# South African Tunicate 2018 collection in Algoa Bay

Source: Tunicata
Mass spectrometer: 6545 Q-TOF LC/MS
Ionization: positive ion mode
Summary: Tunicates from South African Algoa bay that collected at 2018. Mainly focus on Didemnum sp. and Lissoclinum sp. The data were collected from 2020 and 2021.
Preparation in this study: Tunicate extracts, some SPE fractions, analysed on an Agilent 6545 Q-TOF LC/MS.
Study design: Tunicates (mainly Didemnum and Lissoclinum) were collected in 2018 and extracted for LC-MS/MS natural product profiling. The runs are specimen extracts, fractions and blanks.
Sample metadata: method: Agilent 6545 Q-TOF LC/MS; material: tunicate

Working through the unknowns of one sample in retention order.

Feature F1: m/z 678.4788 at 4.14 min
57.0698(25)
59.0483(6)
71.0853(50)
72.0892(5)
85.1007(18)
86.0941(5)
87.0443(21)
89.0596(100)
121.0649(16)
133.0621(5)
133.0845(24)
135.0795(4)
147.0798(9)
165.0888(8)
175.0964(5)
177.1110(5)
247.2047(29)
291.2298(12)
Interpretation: [M+NH4]+ of C35H64O11; a weak lead is CC(C)CCCCCCc1ccc(OCCOCCOCCOCCOCCOCCOCCOCCOCCOCCO)cc1 or something close to it.
Annotated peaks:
  57.0698 C4H9+
  59.0483 C3H7O+
  71.0853 C5H11+
  85.1007 C6H13+
  87.0443 C4H7O2+
  89.0596 C4H9O2+
  121.0649 C8H9O+
  133.0845 C6H13O3+
  135.0795 C9H11O+
  147.0798 C10H11O+
  175.0964 C8H15O4+
  177.1110 C8H17O4+
  247.2047 C17H27O+
  291.2298 C19H31O2+
Candidates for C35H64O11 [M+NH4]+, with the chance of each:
  CCCCCCCCCc1ccc(OCCOCCOCCOCCOCCOCCOCCOCCOCCOCCO)cc1: 29%
  CCCCCCC(C)(C)c1ccc(OCCOCCOCCOCCOCCOCCOCCOCCOCCOCCO)cc1: 14%
  CC(C)C(C)CC(C)(C)c1ccc(OCCOCCOCCOCCOCCOCCOCCOCCOCCOCCO)cc1: 6%
  CC(C)CCCCCCc1ccc(OCCOCCOCCOCCOCCOCCOCCOCCOCCOCCO)cc1: 3%
  other: 48%

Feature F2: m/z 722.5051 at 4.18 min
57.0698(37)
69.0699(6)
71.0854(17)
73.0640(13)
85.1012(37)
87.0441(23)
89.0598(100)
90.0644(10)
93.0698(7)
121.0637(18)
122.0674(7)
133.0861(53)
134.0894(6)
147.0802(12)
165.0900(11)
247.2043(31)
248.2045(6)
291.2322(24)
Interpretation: [M+NH4]+ of C37H68O12; a weak lead is CCCCCCCCCc1ccc(OCCOCCOCCOCCOCCOCCOCCOCCOCCOCCOCCO)cc1 or something close to it.
Annotated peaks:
  57.0698 C4H9+
  69.0699 C5H9+
  71.0854 C5H11+
  73.0640 C4H9O+
  85.1012 C6H13+
  87.0441 C4H7O2+
  89.0598 C4H9O2+
  93.0698 C7H9+
  121.0637 C8H9O+
  133.0861 C6H13O3+
  147.0802 C10H11O+
  165.0900 C10H13O2+
  247.2043 C17H27O+
  291.2322 C19H31O2+
Candidates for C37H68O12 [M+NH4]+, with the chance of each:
  CCCCCCCCCc1ccc(OCCOCCOCCOCCOCCOCCOCCOCCOCCOCCOCCO)cc1: 37%
  CCCCCCC(C)(C)c1ccc(OCCOCCOCCOCCOCCOCCOCCOCCOCCOCCOCCO)cc1: 11%
  CCC(C)CCC(CC)c1ccc(OCCOCCOCCOCCOCCOCCOCCOCCOCCOCCOCCO)cc1: 6%
  other: 46%

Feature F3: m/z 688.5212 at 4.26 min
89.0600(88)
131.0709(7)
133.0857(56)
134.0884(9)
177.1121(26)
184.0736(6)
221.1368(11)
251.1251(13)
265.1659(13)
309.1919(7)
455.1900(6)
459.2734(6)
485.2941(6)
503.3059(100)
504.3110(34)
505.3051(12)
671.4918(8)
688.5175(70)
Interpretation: Ion C34H74NO12+, likely [M+NH4]+ of C34H70O12; structure open.
Annotated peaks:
  89.0600 C4H9O2+
  133.0857 C6H13O3+
  177.1121 C8H17O4+
  221.1368 C10H21O5+
  265.1659 C15H23NO3+•
  503.3059 C22H47O12+
  671.4918 C34H71O12+
  688.5175 C34H74NO12+ precursor

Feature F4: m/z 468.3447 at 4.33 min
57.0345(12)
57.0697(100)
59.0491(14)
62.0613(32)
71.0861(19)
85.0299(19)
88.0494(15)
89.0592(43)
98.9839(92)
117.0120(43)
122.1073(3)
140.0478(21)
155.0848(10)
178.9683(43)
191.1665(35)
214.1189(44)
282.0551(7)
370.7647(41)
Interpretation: Best ion formula, uncertain: C23H51NO6P+. Possibly formed in the source.
Annotated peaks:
  57.0697 C4H9+
  59.0491 C3H7O+
  71.0861 C5H11+
  98.9839 H4O4P+
  155.0848 C12H11+
  191.1665 C13H21N+•
  214.1189 C7H21NO4P+

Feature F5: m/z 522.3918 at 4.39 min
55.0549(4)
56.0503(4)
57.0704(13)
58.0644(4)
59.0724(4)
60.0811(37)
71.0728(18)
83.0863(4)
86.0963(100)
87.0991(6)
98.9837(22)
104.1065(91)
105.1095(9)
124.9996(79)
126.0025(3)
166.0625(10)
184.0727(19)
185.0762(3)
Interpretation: Likely the lipid LPC O-19:1 (C27H56NO6P, [M+H]+).
Annotated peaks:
  55.0549 C4H7+
  57.0704 C4H9+
  60.0811 C3H10N+
  86.0963 C5H12N+
  98.9837 H4O4P+
  104.1065 C5H14NO+
  124.9996 C2H6O4P+
  166.0625 C5H13NO3P+
  184.0727 C5H15NO4P+

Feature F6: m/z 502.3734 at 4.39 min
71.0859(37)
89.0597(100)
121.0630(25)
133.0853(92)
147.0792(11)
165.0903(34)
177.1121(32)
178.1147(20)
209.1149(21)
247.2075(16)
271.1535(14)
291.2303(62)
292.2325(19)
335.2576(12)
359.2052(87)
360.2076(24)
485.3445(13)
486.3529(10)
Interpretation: Best ion formula, uncertain: C27H52NO7+. This scan alone may not settle the call.
Annotated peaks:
  71.0859 C5H11+
  147.0792 C10H11O+
  165.0903 C10H13O2+
  271.1535 C14H23O5+
  359.2052 C18H31O7+
  485.3445 C27H49O7+
Candidates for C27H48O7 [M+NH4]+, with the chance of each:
  CCCCCCCCCc1ccc(OCCOCCOCCOCCOCCOCCO)cc1: 41%
  CCCCCCCCCc1ccccc1OCCOCCOCCOCCOCCOCCO: 4%
  other: 55%

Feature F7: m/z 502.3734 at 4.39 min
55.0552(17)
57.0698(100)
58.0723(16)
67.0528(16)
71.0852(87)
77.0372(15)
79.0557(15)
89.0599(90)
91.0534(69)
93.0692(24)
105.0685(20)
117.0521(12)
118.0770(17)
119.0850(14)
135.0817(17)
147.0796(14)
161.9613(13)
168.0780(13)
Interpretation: Best ion formula, uncertain: C27H52NO7+.
Annotated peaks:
  57.0698 C4H9+
  71.0852 C5H11+
  91.0534 C7H7+
  93.0692 C7H9+
  118.0770 C9H10+•
  119.0850 C9H11+
  147.0796 C10H11O+
  168.0780 C9H12O3+•
Candidates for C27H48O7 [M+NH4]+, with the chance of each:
  CCCCCCCCCc1ccc(OCCOCCOCCOCCOCCOCCO)cc1: 19%
  CCCCCCCCCc1ccccc1OCCOCCOCCOCCOCCOCCO: 5%
  CCCCCCC(C)(C)c1ccc(OCCOCCOCCOCCOCCOCCO)cc1: 4%
  CCCCCC(C)(CC)c1ccc(OCCOCCOCCOCCOCCOCCO)cc1: 3%
  other: 69%

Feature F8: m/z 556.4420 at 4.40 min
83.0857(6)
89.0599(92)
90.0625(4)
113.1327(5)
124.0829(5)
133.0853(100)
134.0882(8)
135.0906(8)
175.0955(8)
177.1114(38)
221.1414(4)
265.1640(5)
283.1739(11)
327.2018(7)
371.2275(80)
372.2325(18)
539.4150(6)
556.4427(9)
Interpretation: [M+NH4]+ of C28H58O9; a weak lead is Octaethylene glycol monododecyl ether, CCCCCCCCCCCCOCCOCCOCCOCCOCCOCCOCCOCCO or something close to it.
Annotated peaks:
  83.0857 C6H11+
  89.0599 C4H9O2+
  113.1327 C8H17+
  133.0853 C6H13O3+
  175.0955 C8H15O4+
  177.1114 C8H17O4+
  265.1640 C12H25O6+
  283.1739 C12H27O7+
  327.2018 C14H31O8+
  371.2275 C16H35O9+
  539.4150 C28H59O9+
  556.4427 C28H62NO9+ precursor
Candidates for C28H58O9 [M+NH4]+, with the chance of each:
  Octaethylene glycol monododecyl ether, CCCCCCCCCCCCOCCOCCOCCOCCOCCOCCOCCOCCO: 32%
  CCCCCCCCCCC(C)OCCOCCOCCOCCOCCOCCOCCOCCO (in silico): 4%
  CCCCCCCCCC(CC)OCCOCCOCCOCCOCCOCCOCCOCCO (in silico): 3%
  other: 61%

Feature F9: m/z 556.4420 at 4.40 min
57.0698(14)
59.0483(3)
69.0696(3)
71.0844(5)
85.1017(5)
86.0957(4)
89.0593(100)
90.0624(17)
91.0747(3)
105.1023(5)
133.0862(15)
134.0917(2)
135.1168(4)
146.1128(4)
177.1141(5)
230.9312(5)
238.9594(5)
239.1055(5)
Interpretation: [M+NH4]+ of C28H58O9; probably Octaethylene glycol monododecyl ether, CCCCCCCCCCCCOCCOCCOCCOCCOCCOCCOCCOCCO or a near isomer. Likely class: Organooxygen compounds.
Annotated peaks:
  57.0698 C4H9+
  71.0844 C5H11+
  85.1017 C6H13+
  89.0593 C4H9O2+
  133.0862 C6H13O3+
Candidates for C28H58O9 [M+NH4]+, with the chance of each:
  Octaethylene glycol monododecyl ether, CCCCCCCCCCCCOCCOCCOCCOCCOCCOCCOCCOCCO: 71%
  other: 29%

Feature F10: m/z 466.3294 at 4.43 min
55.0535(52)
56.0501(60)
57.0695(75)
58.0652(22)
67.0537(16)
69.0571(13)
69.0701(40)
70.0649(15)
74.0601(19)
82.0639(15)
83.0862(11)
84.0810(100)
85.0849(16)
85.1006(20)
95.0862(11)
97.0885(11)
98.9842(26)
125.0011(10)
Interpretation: Ion C23H49NO6P+, likely [M+H]+ of C23H48NO6P; structure open. This scan alone may not settle the call.
Annotated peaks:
  55.0535 C4H7+
  56.0501 C3H6N+
  57.0695 C4H9+
  58.0652 C3H8N+
  67.0537 C5H7+
  69.0701 C5H9+
  70.0649 C4H8N+
  74.0601 C3H8NO+
  83.0862 C6H11+
  84.0810 C5H10N+
  85.1006 C6H13+
  95.0862 C7H11+
  98.9842 H4O4P+

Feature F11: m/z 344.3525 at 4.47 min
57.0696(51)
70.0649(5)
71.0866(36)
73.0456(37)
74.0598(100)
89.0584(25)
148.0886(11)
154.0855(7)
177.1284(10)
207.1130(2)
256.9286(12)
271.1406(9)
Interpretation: Best ion formula, uncertain: C21H46NO2+.
Annotated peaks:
  57.0696 C4H9+
  70.0649 C4H8N+
  74.0598 C3H8NO+

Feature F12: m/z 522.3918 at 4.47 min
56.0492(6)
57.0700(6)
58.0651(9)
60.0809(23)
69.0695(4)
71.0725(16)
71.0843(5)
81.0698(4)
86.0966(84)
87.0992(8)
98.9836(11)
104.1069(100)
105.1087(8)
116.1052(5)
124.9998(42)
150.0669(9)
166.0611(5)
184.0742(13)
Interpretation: Likely the lipid LPC O-19:1 (C27H56NO6P, [M+H]+).
Annotated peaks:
  56.0492 C3H6N+
  57.0700 C4H9+
  58.0651 C3H8N+
  60.0809 C3H10N+
  71.0843 C5H11+
  86.0966 C5H12N+
  98.9836 H4O4P+
  104.1069 C5H14NO+
  124.9998 C2H6O4P+

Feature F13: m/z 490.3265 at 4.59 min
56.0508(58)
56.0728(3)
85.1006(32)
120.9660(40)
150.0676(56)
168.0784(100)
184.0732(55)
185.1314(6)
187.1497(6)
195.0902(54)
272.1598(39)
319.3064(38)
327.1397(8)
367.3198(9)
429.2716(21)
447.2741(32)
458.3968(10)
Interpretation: Tentatively the lipid LPE O-18:0 (C23H50NO6P, [M+Na]+). This scan alone may not settle the call.
Annotated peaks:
  85.1006 C6H13+
  185.1314 C14H17+
  272.1598 C10H27NO5P+
  429.2716 C21H43NaO5P+

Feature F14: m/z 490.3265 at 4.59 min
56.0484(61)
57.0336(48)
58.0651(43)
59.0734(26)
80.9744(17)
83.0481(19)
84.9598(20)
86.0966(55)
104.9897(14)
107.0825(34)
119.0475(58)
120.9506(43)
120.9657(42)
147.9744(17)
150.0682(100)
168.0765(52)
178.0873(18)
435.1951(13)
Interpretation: Tentatively the lipid LPE O-18:0 (C23H50NO6P, [M+Na]+). This scan alone may not settle the call.
Annotated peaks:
  56.0484 C3H6N+
  57.0336 C3H5O+
  58.0651 C3H8N+
  83.0481 C5H7O+
  86.0966 C5H12N+

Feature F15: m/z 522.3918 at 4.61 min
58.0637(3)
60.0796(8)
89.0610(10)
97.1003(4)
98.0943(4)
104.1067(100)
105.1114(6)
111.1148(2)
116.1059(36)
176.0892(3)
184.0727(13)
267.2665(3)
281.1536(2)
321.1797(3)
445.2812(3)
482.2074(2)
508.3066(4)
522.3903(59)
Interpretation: Likely the lipid LPC O-19:1 (C27H56NO6P, [M+H]+).
Annotated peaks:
  60.0796 C3H10N+
  104.1067 C5H14NO+
  116.1059 C6H14NO+
  184.0727 C5H15NO4P+
  522.3903 C27H57NO6P+ precursor

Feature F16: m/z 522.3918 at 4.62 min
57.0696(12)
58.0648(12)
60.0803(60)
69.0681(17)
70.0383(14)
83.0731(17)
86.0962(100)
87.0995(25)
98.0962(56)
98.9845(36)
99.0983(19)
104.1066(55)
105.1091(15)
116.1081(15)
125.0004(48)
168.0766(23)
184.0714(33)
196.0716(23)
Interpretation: Likely the lipid LPC O-19:1 (C27H56NO6P, [M+H]+).
Annotated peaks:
  57.0696 C4H9+
  58.0648 C3H8N+
  60.0803 C3H10N+
  86.0962 C5H12N+
  98.0962 C6H12N+
  98.9845 H4O4P+
  104.1066 C5H14NO+
  125.0004 C2H6O4P+
  168.0766 C9H12O3+•
  196.0716 C6H15NO4P+

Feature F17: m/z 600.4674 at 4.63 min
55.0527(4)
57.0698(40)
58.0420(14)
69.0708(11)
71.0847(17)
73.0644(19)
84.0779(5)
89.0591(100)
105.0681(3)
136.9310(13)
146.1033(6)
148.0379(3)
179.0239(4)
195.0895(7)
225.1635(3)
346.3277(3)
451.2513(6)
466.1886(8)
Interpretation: [M+NH4]+ of C30H62O10; a weak lead is Polidocanol, CCCCCCCCCCCCOCCOCCOCCOCCOCCOCCOCCOCCOCCO or something close to it.
Annotated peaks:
  57.0698 C4H9+
  71.0847 C5H11+
  73.0644 C4H9O+
  89.0591 C4H9O2+
Candidates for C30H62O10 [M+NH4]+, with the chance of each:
  Polidocanol, CCCCCCCCCCCCOCCOCCOCCOCCOCCOCCOCCOCCOCCO: 61%
  CCCCCCCCOCCOCCOCCOCCOCCOCCOCCOCCOCCOCCCC: 10%
  CCCCCCOCCOCCOCCOCCOCCOCCOCCOCCOCCOCCCCCC: 4%
  CCCCCCCOCCOCCOCCOCCOCCOCCOCCOCCOCCOCCCCC: 3%
  CCCCCCCCCCCCC(O)COCCOCCOCCOCCOCCOCCOCCOCCO: 3%
  other: 19%

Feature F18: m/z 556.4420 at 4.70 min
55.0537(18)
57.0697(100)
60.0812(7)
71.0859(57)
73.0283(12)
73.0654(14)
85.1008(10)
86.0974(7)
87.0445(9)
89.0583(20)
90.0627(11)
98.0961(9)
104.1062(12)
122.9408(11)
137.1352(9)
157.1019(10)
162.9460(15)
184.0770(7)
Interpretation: [M+NH4]+ of C28H58O9; a weak lead is Octaethylene glycol monododecyl ether, CCCCCCCCCCCCOCCOCCOCCOCCOCCOCCOCCOCCO or something close to it. Likely class: Organooxygen compounds.
Annotated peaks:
  55.0537 C4H7+
  57.0697 C4H9+
  71.0859 C5H11+
  73.0283 C3H5O2+
  73.0654 C4H9O+
  85.1008 C6H13+
  87.0445 C4H7O2+
Candidates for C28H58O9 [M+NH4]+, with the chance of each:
  Octaethylene glycol monododecyl ether, CCCCCCCCCCCCOCCOCCOCCOCCOCCOCCOCCOCCO: 66%
  CCCCCCCCCCOCCOCCOCCOCCOCCOCCOCCOCCOCC: 3%
  other: 31%

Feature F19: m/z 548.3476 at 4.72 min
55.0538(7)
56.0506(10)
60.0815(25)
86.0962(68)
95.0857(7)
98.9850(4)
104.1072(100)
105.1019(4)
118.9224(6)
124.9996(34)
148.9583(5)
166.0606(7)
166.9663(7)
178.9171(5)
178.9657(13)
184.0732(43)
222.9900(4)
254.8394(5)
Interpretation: Tentatively the lipid PC O-18:0 (C26H56NO6P, [M+K]+). This ion alone may not settle the call.
Annotated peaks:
  55.0538 C4H7+
  60.0815 C3H10N+
  86.0962 C5H12N+
  95.0857 C7H11+
  104.1072 C5H14NO+
  222.9900 C8H9KO3P+

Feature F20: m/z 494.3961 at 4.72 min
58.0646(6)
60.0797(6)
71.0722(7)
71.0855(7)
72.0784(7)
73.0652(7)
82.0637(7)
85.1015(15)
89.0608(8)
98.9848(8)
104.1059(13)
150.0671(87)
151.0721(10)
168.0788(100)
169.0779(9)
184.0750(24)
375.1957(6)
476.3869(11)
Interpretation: Best ion formula, uncertain: C26H57NO5P+.
Annotated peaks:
  58.0646 C3H8N+
  60.0797 C3H10N+
  71.0855 C5H11+
  73.0652 C4H9O+
  85.1015 C6H13+
  98.9848 H4O4P+
  104.1059 C5H14NO+
  168.0788 C5H15NO3P+
  476.3869 C26H55NO4P+

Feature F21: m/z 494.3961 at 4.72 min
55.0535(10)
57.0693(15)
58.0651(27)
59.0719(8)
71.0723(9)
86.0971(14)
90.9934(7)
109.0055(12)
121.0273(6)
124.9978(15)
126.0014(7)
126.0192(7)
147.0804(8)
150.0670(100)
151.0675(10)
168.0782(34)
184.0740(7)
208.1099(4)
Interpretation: Best ion formula, uncertain: C26H57NO5P+.
Annotated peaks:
  55.0535 C4H7+
  57.0693 C4H9+
  58.0651 C3H8N+
  86.0971 C5H12N+
  109.0055 C2H6O3P+
  121.0273 C7H5O2+
  147.0804 C10H11O+
  168.0782 C5H15NO3P+
  208.1099 C8H19NO3P+
Candidates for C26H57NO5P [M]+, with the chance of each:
  CCCCCCCCCCCCCCCCCCOCC(O)COP(=O)(O)CC[N+](C)(C)C: 8%
  CCCCCCCCCCCCCCCCOCC(COP(=O)(O)CC[N+](C)(C)C)OCC (in silico): 5%
  other: 87%

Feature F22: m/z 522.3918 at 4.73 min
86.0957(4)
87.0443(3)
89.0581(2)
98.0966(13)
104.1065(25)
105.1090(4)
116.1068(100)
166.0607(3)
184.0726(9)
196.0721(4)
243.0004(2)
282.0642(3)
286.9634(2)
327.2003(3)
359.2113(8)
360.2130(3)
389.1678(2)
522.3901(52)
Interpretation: Ion C27H57NO6P+, likely [M+H]+ of C27H56NO6P; structure open. Likely class: Glycerophospholipids.
Annotated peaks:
  98.0966 C6H12N+
  104.1065 C5H14NO+
  116.1068 C6H14NO+
  184.0726 C5H15NO4P+
  196.0721 C6H15NO4P+
  522.3901 C27H57NO6P+ precursor

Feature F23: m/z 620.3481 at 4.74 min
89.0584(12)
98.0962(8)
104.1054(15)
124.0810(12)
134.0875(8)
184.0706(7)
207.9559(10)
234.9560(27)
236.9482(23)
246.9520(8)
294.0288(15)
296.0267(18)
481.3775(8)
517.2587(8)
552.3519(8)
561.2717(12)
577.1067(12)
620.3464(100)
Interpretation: Neutral losses: C3H9N to 561.2717. By mass alone: 98.0962 C6H12N+.

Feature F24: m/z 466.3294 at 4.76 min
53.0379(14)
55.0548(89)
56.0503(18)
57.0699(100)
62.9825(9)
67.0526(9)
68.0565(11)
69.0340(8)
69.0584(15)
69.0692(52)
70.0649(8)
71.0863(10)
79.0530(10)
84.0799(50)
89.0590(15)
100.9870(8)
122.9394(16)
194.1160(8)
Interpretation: Best ion formula, uncertain: C23H49NO6P+.
Annotated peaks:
  53.0379 C4H5+
  55.0548 C4H7+
  57.0699 C4H9+
  69.0340 C4H5O+
  69.0692 C5H9+
  70.0649 C4H8N+
  71.0863 C5H11+
  79.0530 C6H7+
  84.0799 C5H10N+
  194.1160 C11H16NO2+

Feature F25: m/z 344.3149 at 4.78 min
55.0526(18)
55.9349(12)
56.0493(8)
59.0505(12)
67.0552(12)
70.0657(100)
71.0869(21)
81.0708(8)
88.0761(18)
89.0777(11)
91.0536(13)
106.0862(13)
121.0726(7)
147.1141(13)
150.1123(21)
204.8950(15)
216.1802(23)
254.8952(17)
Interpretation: Best ion formula, uncertain: C20H42NO3+.
Annotated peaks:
  91.0536 C7H7+
  150.1123 C6H16NO3+
